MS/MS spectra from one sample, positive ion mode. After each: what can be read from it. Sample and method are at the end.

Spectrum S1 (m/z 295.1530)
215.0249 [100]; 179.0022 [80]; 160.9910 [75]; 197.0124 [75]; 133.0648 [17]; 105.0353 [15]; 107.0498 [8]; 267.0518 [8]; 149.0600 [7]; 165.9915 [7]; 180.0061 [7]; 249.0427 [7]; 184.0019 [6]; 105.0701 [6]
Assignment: Low-mass fragments fit 107.0498 C7H7O+, 105.0701 C8H9+. Elutes at 3.6 min.

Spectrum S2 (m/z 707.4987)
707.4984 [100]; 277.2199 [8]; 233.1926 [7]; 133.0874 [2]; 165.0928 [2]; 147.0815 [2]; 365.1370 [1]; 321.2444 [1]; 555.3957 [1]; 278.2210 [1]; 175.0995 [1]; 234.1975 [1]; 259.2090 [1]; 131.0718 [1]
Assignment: Unknown. Elutes at 7.3 min.

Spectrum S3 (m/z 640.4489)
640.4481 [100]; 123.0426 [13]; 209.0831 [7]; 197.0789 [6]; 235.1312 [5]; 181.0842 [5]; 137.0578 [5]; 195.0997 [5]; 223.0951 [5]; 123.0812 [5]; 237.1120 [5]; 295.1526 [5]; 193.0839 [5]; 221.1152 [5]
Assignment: Low-mass fragments fit 123.0812 C8H11O+. Elutes at 9.8 min.

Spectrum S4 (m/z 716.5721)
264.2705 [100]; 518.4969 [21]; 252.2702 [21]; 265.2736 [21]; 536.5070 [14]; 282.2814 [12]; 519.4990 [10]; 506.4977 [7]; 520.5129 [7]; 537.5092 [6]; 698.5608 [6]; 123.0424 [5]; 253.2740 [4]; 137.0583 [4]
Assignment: Ion formula probably C40H78NO9+. This scan alone may not settle the call. Elutes at 9.6 min.

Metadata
Species: Homo sapiens
Instrument: maXis
Preparation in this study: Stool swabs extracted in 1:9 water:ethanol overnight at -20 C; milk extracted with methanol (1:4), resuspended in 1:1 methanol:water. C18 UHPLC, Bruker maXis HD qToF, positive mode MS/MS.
This injection: material: infant stool; method: C18 RP-UHPLC, positive mode, Bruker maXis; clinical group: preterm infant
Data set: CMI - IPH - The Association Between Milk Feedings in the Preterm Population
